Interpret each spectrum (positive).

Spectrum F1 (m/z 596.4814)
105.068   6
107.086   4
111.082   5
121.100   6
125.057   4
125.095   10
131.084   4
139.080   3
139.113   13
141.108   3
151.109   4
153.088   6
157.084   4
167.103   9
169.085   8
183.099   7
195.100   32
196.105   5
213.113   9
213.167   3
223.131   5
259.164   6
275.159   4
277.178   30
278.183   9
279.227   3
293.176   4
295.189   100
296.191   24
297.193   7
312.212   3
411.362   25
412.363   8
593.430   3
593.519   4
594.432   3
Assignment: Best ion formula, uncertain: C35H66NO6+. A better scan would help confirm this. Retention 9.3 min.
Fragment ions: 105.068: C8H9+; 121.100: C9H13+; 125.057: C7H9O2+; 125.095: C8H13O+; 131.084: C10H11+; 139.113: C9H15O+; 157.084: C8H13O3+; 169.085: C9H13O3+; 183.099: C10H15O3+; 195.100: C11H15O3+; 213.113: C11H17O4+; 223.131: C13H19O3+; 277.178: C17H25O3+; 295.189: C17H27O4+

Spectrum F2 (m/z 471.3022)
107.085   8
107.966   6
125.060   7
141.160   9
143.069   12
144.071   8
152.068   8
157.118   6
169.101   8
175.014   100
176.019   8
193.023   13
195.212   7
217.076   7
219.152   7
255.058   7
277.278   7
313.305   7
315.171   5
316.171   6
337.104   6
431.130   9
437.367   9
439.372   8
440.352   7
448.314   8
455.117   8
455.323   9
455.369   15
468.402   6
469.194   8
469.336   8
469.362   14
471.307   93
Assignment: Tentatively 2-(2-hexadecanoyloxyethoxy)ethyl benzoate, CCCCCCCCCCCCCCCC(=O)OCCOCCOC(=O)c1ccccc1 or a related isomer (C27H44O5, [M+Na]+). Another ion of the same compound would help confirm this. Retention 8.8 min.
Fragment ions: 107.085: C8H11+; 125.060: C7H9O2+; 169.101: C13H13+; 195.212: C14H27+; 313.305: C20H41O2+ (loss of C7H3NaO3); 471.307: precursor

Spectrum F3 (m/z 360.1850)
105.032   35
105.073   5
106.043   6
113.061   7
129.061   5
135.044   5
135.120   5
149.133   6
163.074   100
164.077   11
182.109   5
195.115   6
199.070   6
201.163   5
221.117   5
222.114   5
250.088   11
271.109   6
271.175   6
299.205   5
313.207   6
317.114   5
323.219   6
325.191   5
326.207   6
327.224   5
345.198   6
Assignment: Tentatively Di(propylene glycol) dibenzoate, CC(COCC(C)OC(=O)c1ccccc1)OC(=O)c1ccccc1 or a related isomer (C20H22O5, [M+NH4]+). Retention 4.5 min.
Possible structures for C20H22O5 [M+NH4]+ (probability): 0.43 Di(propylene glycol) dibenzoate, CC(COCC(C)OC(=O)c1ccccc1)OC(=O)c1ccccc1; 0.09 2-(2-benzoyloxypropoxy)propyl benzoate, CC(COC(=O)c1ccccc1)OCC(C)OC(=O)c1ccccc1; 0.04 3-(2-benzoyloxypropoxy)propyl benzoate, CC(COCCCOC(=O)c1ccccc1)OC(=O)c1ccccc1; 0.44 not listed
Fragment ions: 105.032: C7H5O+; 135.044: C8H7O2+; 149.133: C11H17+; 163.074: C10H11O2+ (loss of C10H15NO3); 195.115: C15H15+ (loss of C5H11NO5); 201.163: C15H21+ (loss of C5H5NO5); 221.117: C13H17O3+ (loss of C7H9NO2); 271.109: C20H15O+ (loss of H11NO4)

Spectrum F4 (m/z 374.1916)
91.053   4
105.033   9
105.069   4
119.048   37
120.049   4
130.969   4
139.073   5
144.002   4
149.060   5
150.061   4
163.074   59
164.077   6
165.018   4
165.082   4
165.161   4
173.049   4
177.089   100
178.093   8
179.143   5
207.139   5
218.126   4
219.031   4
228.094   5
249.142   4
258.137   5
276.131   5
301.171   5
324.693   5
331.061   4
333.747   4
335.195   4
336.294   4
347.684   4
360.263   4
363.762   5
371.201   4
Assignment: Best ion formula, uncertain: C21H28NO5+. Retention 6.4 min.
Possible structures for C21H24O5 [M+NH4]+ (probability): 0.21 3-(3-benzoyloxypropoxy)propyl 4-methylbenzoate, Cc1ccc(C(=O)OCCCOCCCOC(=O)c2ccccc2)cc1; 0.79 not listed
Fragment ions: 105.033: C7H5O+; 105.069: C8H9+; 119.048: C8H7O+; 139.073: C8H11O2+; 149.060: C9H9O2+; 163.074: C10H11O2+; 165.018: C8H5O4+; 177.089: C11H13O2+ (loss of C10H15NO3); 179.143: C12H19O+ (loss of C9H9NO4); 207.139: C13H19O2+ (loss of C8H9NO3)

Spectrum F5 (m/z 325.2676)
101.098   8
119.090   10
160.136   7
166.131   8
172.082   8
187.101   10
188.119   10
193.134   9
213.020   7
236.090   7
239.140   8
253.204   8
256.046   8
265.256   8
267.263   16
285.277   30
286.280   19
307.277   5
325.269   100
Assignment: Best ion formula, uncertain: C18H38NaO3+. Another ion of the same compound would help confirm this. Retention 7.4 min.

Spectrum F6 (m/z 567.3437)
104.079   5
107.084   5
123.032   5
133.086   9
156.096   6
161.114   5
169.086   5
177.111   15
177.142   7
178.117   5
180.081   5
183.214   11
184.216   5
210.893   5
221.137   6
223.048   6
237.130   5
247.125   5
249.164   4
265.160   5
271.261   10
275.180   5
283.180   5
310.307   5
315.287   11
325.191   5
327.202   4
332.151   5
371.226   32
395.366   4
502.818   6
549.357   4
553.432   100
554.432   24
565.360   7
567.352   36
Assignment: Best ion formula, uncertain: C29H52NaO9+. Another ion of the same compound would help confirm this. Much of the strong signal is not assigned to this ion. Retention 7.0 min.

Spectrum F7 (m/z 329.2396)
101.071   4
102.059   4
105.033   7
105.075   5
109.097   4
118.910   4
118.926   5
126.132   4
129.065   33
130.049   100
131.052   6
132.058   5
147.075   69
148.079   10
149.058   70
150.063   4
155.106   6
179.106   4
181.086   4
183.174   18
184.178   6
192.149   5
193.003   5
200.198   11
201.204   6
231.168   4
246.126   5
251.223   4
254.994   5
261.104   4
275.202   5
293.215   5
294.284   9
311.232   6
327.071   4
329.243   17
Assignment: Tentatively 5-amino-2-(dodecanoylamino)-5-oxopentanoic acid, CCCCCCCCCCCC(=O)NC(CCC(N)=O)C(=O)O or a related isomer (C17H32N2O4, [M+H]+). Class: Carboxylic acids and derivatives. Retention 4.9 min.
Possible structures for C17H32N2O4 [M+H]+ (probability): 0.59 5-amino-2-(dodecanoylamino)-5-oxopentanoic acid, CCCCCCCCCCCC(=O)NC(CCC(N)=O)C(=O)O; 0.41 not listed
Fragment ions: 101.071: C4H9N2O+; 105.033: C7H5O+; 129.065: C5H9N2O2+; 130.049: C5H8NO3+ (loss of C12H25NO); 147.075: C5H11N2O3+ (loss of C12H22O); 149.058: C9H9O2+ (loss of C8H24N2O2); 155.106: C9H15O2+ (loss of C8H18N2O2); 183.174: C12H23O+ (loss of C5H10N2O3); 200.198: C12H26NO+ (loss of C5H7NO3); 311.232: C17H31N2O3+ (loss of H2O); 329.243: precursor

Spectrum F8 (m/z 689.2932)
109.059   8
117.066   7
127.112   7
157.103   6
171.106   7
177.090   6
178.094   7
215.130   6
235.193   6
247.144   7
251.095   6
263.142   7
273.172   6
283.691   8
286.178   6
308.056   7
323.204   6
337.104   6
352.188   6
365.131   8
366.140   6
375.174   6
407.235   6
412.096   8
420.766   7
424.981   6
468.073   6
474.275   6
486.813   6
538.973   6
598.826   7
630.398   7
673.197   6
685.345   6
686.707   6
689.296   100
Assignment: C30H50NaO16+; most likely C30H50O16 as [M+Na]+. No structure assigned. Class: Carboxylic acids and derivatives. Another ion of the same compound would help confirm this. Retention 4.1 min.
Fragment ions: 127.112: C8H15O+; 177.090: C11H13O2+; 323.204: C15H31O7+; 407.235: C21H36NaO6+; 689.296: precursor

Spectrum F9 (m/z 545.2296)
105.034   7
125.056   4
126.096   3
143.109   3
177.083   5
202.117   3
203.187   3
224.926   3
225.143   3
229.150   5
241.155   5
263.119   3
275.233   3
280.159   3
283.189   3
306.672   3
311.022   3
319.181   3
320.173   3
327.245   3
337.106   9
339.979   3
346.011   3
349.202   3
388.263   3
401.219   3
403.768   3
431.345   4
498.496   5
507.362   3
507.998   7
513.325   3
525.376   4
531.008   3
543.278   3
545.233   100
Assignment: Best ion formula, uncertain: C27H38NaO10+. Another ion of the same compound would help confirm this. Retention 5.7 min.

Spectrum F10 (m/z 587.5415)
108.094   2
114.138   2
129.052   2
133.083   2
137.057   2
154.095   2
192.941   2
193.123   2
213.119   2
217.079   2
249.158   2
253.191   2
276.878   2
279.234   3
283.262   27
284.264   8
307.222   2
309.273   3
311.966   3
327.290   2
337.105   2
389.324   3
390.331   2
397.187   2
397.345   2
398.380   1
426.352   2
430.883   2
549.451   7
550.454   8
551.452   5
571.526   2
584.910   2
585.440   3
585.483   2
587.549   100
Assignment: Best ion formula, uncertain: C36H72N2NaO2+. Another ion of the same compound would help confirm this. Retention 9.8 min.

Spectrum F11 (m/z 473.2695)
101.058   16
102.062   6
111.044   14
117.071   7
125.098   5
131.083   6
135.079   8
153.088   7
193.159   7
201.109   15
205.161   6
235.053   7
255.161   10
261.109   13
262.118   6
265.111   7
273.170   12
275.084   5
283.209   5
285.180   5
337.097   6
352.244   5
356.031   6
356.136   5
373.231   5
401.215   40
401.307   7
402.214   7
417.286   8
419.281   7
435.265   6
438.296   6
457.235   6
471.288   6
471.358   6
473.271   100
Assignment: Best ion formula, uncertain: C24H41O9+. Another ion of the same compound would help confirm this. Retention 4.6 min.

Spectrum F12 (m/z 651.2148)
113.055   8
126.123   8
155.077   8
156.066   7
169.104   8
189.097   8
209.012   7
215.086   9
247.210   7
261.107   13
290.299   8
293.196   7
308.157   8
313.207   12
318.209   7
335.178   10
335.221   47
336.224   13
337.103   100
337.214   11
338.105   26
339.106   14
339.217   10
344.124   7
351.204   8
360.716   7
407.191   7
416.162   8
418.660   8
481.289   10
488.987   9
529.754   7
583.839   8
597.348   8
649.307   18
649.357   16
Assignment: Best ion formula, uncertain: C36H36NaO10+. Another ion of the same compound would help confirm this. Retention 4.8 min.

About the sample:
Organism or sample type: Homo sapiens
MS platform: maXis
Material: skin swab
Data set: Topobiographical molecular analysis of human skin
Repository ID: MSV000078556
